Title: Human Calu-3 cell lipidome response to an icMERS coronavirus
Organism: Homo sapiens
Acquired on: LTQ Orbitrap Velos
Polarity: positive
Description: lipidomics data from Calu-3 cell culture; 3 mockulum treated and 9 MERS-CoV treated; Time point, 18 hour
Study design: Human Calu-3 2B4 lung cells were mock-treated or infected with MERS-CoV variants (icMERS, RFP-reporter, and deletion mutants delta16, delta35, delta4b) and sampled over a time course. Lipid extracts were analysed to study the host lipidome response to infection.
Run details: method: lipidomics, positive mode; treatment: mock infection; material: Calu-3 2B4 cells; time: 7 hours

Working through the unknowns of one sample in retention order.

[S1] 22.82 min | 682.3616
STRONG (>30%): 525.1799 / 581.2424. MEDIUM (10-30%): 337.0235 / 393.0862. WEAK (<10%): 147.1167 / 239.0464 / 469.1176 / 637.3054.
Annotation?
Candidate ion formulas, none certain: C35H56NO10S+, score 0.08. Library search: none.

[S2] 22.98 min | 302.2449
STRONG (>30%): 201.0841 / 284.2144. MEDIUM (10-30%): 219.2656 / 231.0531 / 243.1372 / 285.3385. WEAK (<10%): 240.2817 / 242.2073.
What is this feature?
Composition C18H33NNaO+; not identified further. This ion alone may not settle the call. Some main peaks are unassigned, so the spectrum may be mixed.

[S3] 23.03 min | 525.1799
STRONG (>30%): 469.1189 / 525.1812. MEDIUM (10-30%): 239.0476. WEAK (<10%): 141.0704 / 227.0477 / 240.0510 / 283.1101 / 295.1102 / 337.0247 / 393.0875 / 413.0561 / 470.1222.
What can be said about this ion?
Likely formula C25H34O8P2 ([M+H]+, ion C25H35O8P2+).
Chance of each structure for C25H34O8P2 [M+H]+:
  12% CC(C)(C)c1ccc(OP2(=O)OCC3(CO2)COP(=O)(Oc2ccc(C(C)(C)C)cc2)OC3)cc1 (in silico)
  5% CC(C)(C)c1ccccc1OP1(=O)OCC2(CO1)COP(=O)(Oc1ccccc1C(C)(C)C)OC2 (in silico)
  83% something else
Fragment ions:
  283.1101: C14H20O4P+
  337.0247: C11H15O8P2+
  393.0875: C22H18O5P+
  413.0561: C17H19O8P2+
  469.1189: C21H27O8P2+ loss of C4H8
  525.1812: C25H35O8P2+ precursor

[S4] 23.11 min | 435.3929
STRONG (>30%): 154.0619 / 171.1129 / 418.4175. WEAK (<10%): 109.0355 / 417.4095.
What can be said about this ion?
Composition C27H51N2O2+; not identified further. A better scan would help confirm this. Some main peaks are unassigned, so the spectrum may be mixed.

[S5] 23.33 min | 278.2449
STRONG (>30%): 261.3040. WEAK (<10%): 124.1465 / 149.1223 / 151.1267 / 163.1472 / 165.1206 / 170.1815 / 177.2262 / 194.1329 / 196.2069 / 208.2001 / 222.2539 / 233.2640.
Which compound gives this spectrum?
Best ion formula, uncertain: C16H33NNaO+. This ion alone may not settle the call. Some main peaks are unassigned, so the spectrum may be mixed.

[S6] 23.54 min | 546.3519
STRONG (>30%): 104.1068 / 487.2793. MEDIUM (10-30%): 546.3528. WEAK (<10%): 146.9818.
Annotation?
Probably LPC 18:0, C26H54NO7P, as [M+Na]+.
Fragment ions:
  104.1068: C5H14NO+
  487.2793: C23H45NaO7P+ loss of C3H9N
  546.3528: C26H54NNaO7P+ precursor

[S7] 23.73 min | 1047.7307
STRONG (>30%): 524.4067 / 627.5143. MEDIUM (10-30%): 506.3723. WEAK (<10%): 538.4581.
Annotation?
Composition C52H109N2O14P2+; not identified further. A better scan would help confirm this. Some main peaks are unassigned, so the spectrum may be mixed.

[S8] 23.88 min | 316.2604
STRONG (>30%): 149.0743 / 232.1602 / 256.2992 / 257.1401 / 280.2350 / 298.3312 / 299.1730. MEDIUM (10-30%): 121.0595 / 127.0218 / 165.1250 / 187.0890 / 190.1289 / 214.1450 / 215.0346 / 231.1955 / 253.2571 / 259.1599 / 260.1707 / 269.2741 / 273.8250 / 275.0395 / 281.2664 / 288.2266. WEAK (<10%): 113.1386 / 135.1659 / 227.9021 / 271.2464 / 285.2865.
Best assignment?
Composition C19H35NNaO+; not identified further. This ion alone may not settle the call. Some main peaks are unassigned, so the spectrum may be mixed.

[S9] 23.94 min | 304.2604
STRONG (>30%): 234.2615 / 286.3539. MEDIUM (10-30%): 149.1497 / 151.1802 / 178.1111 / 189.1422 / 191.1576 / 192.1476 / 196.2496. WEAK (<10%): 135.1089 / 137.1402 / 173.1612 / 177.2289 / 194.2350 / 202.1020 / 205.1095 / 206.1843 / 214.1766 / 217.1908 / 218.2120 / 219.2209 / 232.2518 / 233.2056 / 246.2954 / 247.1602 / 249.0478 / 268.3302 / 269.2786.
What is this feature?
Composition C18H35NNaO+; not identified further. This ion alone may not settle the call. Some main peaks are unassigned, so the spectrum may be mixed.

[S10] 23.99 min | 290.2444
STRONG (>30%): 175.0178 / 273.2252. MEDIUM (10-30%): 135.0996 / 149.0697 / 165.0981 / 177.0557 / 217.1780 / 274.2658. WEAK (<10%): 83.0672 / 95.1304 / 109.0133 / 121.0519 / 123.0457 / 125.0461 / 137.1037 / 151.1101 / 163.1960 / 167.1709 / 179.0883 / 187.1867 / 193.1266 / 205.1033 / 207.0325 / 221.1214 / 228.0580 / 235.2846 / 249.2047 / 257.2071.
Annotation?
Best ion formula, uncertain: C17H33NNaO+. This ion alone may not settle the call. Some main peaks are unassigned, so the spectrum may be mixed.

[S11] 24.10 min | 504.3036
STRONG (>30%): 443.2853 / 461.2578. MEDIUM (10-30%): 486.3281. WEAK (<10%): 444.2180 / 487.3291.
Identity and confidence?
Best ion formula, uncertain: C23H48NNaO7P+. A better scan would help confirm this. Some main peaks are unassigned, so the spectrum may be mixed.

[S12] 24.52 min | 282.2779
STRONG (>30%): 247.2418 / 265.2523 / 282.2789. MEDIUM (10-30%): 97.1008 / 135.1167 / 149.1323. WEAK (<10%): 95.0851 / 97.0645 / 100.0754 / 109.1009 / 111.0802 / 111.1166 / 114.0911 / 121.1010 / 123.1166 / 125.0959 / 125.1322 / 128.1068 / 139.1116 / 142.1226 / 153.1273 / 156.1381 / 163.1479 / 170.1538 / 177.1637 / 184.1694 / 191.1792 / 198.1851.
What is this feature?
A weak lead: FA 18:1 amide, C18H35NO, [M+H]+.
Fragment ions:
  95.0851: C7H11+
  97.0645: C6H9O+
  97.1008: C7H13+
  100.0754: C5H10NO+
  109.1009: C8H13+
  111.0802: C7H11O+
  111.1166: C8H15+
  114.0911: C6H12NO+
  121.1010: C9H13+
  123.1166: C9H15+
  125.0959: C8H13O+
  125.1322: C9H17+
  128.1068: C7H14NO+
  135.1167: C10H15+
  139.1116: C9H15O+
  142.1226: C8H16NO+
  149.1323: C11H17+
  153.1273: C10H17O+
  156.1381: C9H18NO+
  170.1538: C10H20NO+
  184.1694: C11H22NO+ loss of C7H14
  198.1851: C12H24NO+ loss of C6H12
  247.2418: C18H31+ loss of H2O + NH3
  265.2523: C18H33O+ loss of NH3
  282.2789: C18H36NO+ precursor

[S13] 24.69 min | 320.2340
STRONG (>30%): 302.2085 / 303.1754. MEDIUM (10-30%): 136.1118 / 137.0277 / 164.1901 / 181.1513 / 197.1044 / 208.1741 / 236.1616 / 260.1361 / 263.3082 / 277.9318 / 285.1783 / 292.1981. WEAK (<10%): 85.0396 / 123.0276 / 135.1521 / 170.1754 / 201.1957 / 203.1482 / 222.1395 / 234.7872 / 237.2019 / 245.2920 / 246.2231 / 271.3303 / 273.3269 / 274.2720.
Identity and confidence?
Fragments with one fitting formula: 136.1118 C9H14N+, 85.0396 C3H5N2O+. No confident formula. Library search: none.

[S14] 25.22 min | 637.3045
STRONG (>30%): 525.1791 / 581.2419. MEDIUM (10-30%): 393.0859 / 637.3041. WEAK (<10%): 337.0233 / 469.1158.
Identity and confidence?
Mass differences fit C4H8 to 581.2419. Candidate ion formulas, none certain: C27H50NaO15+, score 0.26. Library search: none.

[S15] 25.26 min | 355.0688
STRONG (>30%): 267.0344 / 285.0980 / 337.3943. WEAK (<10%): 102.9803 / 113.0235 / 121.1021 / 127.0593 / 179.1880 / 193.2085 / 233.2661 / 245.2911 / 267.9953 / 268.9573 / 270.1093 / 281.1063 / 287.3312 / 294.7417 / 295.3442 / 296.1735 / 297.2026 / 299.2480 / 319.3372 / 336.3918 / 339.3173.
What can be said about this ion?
Reads as siloxane background ion. A better scan would help confirm this.

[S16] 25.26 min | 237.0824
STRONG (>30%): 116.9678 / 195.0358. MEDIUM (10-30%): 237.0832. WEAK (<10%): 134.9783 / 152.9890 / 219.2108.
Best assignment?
Likely calcium adduct ion: CaC8H21O3S+.

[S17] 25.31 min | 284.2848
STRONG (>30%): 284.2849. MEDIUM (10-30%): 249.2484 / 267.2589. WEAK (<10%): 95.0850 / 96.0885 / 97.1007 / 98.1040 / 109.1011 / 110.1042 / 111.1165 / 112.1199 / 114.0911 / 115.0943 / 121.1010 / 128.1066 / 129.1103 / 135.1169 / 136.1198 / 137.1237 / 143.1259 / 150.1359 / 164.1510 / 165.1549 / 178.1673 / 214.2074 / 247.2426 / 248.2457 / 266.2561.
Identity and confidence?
Mass differences fit NH3 to 267.2589, H2O + NH3 to 249.2484. No confident formula. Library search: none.

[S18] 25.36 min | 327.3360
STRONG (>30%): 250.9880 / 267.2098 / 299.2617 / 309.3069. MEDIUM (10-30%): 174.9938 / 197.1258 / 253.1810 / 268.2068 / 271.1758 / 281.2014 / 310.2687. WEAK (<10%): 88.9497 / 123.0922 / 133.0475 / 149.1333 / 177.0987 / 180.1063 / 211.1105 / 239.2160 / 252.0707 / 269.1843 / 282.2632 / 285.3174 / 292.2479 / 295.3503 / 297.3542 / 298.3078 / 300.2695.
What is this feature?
Best ion formula, uncertain: C20H43N2O+. A better scan would help confirm this. Some main peaks are unassigned, so the spectrum may be mixed.

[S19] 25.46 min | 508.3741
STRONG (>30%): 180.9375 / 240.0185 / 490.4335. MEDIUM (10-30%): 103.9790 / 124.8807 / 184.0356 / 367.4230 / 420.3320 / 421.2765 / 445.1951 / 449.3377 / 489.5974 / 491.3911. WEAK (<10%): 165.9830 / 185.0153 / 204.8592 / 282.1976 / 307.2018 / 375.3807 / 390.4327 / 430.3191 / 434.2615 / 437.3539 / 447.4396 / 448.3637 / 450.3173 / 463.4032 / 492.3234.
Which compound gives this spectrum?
Best ion formula, uncertain: C26H55NO6P+. A better scan would help confirm this.
